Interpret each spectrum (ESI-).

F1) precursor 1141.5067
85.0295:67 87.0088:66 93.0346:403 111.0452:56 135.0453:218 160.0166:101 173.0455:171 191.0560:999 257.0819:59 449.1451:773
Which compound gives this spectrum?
Fragments with one fitting formula: 111.0452 C6H7O2-, 93.0346 C6H5O-, 87.0088 C3H3O3-, 85.0295 C4H5O2-. CE 27.5.

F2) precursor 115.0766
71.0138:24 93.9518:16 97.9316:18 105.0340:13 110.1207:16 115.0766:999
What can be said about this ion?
Composition C6H11O2-; not identified further. CE 27.5.

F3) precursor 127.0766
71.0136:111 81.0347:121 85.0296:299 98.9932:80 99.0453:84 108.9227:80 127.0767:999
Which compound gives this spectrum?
Likely formula C7H12O2 ([M-H]-, ion C7H11O2-). Estimated probability 0.88. CE 27.5.
Fragment ions: 71.0136 C3H3O2- (loss of C4H8); 81.0347 C5H5O- (loss of C2H6O); 85.0296 C4H5O2- (loss of C3H6); 99.0453 C5H7O2- (loss of C2H4); 127.0767 C7H11O2- precursor
Structure candidates for C7H12O2 [M-H]-, most likely first: 1,2-dimethylcyclobutane-1-carboxylic acid, CC1CCC1(C)C(=O)O: 20%; 2,4-dimethylcyclobutane-1-carboxylic acid, CC1CC(C)C1C(=O)O: 5%; not listed: 75%

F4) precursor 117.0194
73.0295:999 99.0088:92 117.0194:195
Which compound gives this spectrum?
[M-H]- of C4H6O4, probably Succinic acid, O=C(O)CCC(=O)O. Estimated probability 0.73. CE 27.5.
Fragment ions: 73.0295 C3H5O2- (loss of CO2); 99.0088 C4H3O3- (loss of H2O); 117.0194 C4H5O4- precursor
Structure candidates for C4H6O4 [M-H]-, most likely first: Succinic acid, O=C(O)CCC(=O)O: 73%; not listed: 27%

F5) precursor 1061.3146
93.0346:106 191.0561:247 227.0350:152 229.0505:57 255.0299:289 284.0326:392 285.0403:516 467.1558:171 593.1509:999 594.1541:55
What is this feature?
Tentatively COc1cc(-c2oc3cc(OC4OC(C)C(O)C(O)C4O)cc(O)c3c(=O)c2OC2OC(COC3OC(C)C(O)C(O)C3O)C(OC(=O)C=Cc3ccc(O)cc3)C(O)C2OC2OC(C)C(O)C(O)C2O)ccc1O or a related isomer (C49H58O26, [M-H]-). Class: Flavonoids. Estimated probability 0.52. CE 27.5.
Fragment ions: 93.0346 C6H5O-; 191.0561 C7H11O6-; 227.0350 C13H7O4-; 229.0505 C13H9O4-; 284.0326 C15H8O6-•; 285.0403 C15H9O6-; 467.1558 C22H27O11-; 593.1509 C27H29O15-

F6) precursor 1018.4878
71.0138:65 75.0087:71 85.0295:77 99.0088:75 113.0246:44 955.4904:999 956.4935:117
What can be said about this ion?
Fragments with one fitting formula: 99.0088 C4H3O3-, 85.0295 C4H5O2-, 75.0087 C2H3O3-, 71.0138 C3H3O2-. CE 27.5.

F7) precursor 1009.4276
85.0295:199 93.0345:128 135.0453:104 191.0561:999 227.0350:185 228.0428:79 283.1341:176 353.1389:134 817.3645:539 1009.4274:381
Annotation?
Fragments with one fitting formula: 93.0345 C6H5O-, 85.0295 C4H5O2-. CE 27.5.

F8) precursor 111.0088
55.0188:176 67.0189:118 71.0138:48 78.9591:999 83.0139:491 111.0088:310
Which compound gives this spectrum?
Likely formula C5H4O3 ([M-H]-, ion C5H3O3-). CE 27.5.

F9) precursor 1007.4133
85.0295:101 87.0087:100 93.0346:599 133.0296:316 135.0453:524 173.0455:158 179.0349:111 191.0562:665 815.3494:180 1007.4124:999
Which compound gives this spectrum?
Fragments with one fitting formula: 93.0346 C6H5O-, 87.0087 C3H3O3-, 85.0295 C4H5O2-. CE 27.5.

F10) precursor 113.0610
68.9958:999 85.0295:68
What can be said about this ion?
Composition C6H9O2-; not identified further. Some main peaks are unassigned, so the spectrum may be mixed. CE 27.5.

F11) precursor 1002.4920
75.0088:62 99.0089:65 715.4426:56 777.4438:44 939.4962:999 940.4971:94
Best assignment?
Tentative composition C48H76NO21-. CE 27.5.

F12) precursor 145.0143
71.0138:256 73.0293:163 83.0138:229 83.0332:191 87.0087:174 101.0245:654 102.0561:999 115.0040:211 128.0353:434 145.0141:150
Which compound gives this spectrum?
Likely formula C5H6O5 ([M-H]-, ion C5H5O5-). Estimated probability 0.98. CE 27.5.
Fragment ions: 71.0138 C3H3O2- (loss of C2H2O3); 73.0293 C3H5O2- (loss of C2O3); 83.0138 C4H3O2- (loss of CH2O3); 87.0087 C3H3O3- (loss of C2H2O2); 101.0245 C4H5O3- (loss of CO2); 115.0040 C4H3O4- (loss of CH2O); 145.0141 C5H5O5- precursor
Structure candidates for C5H6O5 [M-H]-, most likely first: 3-hydroxy-3-(hydroxymethyl)oxolane-2,5-dione, O=C1CC(O)(CO)C(=O)O1: 8%; 3,4-dihydroxy-5-oxooxolane-2-carbaldehyde, O=CC1OC(=O)C(O)C1O: 7%; 2,5-dihydroxy-3,4-dioxopentanal, O=CC(O)C(=O)C(=O)CO: 6%; not listed: 79%

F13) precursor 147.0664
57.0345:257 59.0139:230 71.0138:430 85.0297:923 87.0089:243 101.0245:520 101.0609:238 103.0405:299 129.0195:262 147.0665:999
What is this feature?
Tentative composition C6H11O4-. The call may need more than this one scan. Estimated probability 0.84. CE 27.5.
Fragment ions: 57.0345 C3H5O- (loss of C3H6O3); 59.0139 C2H3O2- (loss of C4H8O2); 71.0138 C3H3O2- (loss of C3H8O2); 85.0297 C4H5O2- (loss of C2H6O2); 87.0089 C3H3O3- (loss of C3H8O); 101.0245 C4H5O3- (loss of C2H6O); 101.0609 C5H9O2- (loss of CH2O2); 103.0405 C4H7O3- (loss of C2H4O); 147.0665 C6H11O4- precursor

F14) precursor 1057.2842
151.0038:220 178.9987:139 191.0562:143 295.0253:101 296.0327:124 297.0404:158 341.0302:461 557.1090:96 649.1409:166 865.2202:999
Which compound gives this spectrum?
Tentative composition C49H53O26-. Estimated probability 0.83. CE 27.5.
Fragment ions: 191.0562 C7H11O6-; 297.0404 C16H9O6-; 341.0302 C17H9O8-; 649.1409 C29H29O17-; 865.2202 C42H41O20-

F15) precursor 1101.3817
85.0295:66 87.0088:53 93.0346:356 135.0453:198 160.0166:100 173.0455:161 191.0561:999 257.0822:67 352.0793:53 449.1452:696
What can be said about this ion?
Fragments with one fitting formula: 93.0346 C6H5O-, 87.0088 C3H3O3-, 85.0295 C4H5O2-. CE 27.5.

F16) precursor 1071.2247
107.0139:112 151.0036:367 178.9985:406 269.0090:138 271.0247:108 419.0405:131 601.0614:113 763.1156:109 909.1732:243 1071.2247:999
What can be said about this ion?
Likely formula C48H48O28 ([M-H]-, ion C48H47O28-). Class: Flavonoids. Estimated probability 0.85. CE 27.5.
Fragment ions: 601.0614 C12H25O27-; 763.1156 C36H27O19-; 909.1732 C42H37O23-; 1071.2247 C48H47O28- precursor

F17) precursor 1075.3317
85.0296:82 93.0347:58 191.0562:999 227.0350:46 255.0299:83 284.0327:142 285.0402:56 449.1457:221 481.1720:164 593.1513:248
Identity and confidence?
Fragments with one fitting formula: 93.0347 C6H5O-, 85.0296 C4H5O2-. CE 27.5.

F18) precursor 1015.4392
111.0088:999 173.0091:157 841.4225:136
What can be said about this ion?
Tentative composition C48H71O23-. Estimated probability 0.51. CE 27.5.
Fragment ions: 111.0088 C5H3O3-; 173.0091 C6H5O6-; 841.4225 C42H65O17-

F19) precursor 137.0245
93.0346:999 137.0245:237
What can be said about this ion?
[M-H]- of C7H6O3; best candidate, uncertain: Salicylic acid, O=C(O)c1ccccc1O. Estimated probability 0.52. CE 27.5.
Fragment ions: 93.0346 C6H5O- (loss of CO2); 137.0245 C7H5O3- precursor
Structure candidates for C7H6O3 [M-H]-, most likely first: Salicylic acid, O=C(O)c1ccccc1O: 52%; 4-Hydroxybenzoic acid, O=C(O)c1ccc(O)cc1: 18%; O=C(O)C1=CC(=CO)C=C1: 5%; not listed: 25%

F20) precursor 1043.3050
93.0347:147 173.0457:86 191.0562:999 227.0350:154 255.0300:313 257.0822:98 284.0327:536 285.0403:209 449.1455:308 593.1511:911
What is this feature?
Fragments with one fitting formula: 173.0457 C7H9O5-, 93.0347 C6H5O-. CE 27.5.

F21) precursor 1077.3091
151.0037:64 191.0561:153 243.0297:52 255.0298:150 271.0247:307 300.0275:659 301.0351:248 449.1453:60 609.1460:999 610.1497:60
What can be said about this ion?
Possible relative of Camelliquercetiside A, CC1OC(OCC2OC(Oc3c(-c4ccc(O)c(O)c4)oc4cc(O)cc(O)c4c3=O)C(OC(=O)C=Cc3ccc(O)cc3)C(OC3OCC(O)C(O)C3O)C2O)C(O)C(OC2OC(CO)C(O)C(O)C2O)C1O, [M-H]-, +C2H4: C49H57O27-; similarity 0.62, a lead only. CE 27.5.

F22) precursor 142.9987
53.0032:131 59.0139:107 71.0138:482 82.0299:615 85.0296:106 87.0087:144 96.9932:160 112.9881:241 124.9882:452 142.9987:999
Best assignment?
Composition C5H3O5-; not identified further. Estimated probability 0.99. CE 27.5.
Fragment ions: 53.0032 C3HO- (loss of C2H2O4); 59.0139 C2H3O2- (loss of C3O3); 71.0138 C3H3O2- (loss of C2O3); 87.0087 C3H3O3- (loss of C2O2); 96.9932 C4HO3- (loss of CH2O2); 112.9881 C4HO4- (loss of CH2O); 142.9987 C5H3O5- precursor

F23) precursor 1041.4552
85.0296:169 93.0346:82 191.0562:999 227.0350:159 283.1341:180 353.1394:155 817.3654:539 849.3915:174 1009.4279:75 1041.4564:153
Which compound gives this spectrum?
Fragments with one fitting formula: 93.0346 C6H5O-, 85.0296 C4H5O2-. CE 27.5.

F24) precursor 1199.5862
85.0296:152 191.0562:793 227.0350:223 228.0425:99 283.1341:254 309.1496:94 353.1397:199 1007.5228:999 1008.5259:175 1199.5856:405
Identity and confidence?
Fragments with one fitting formula: 85.0296 C4H5O2-. CE 27.5.

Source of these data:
Study organism: Gardenia jasminoides
Instrument: Q Exactive
Project: Reference metabolome of Gardenia jasminoides, several tissues, redundant spectra removed
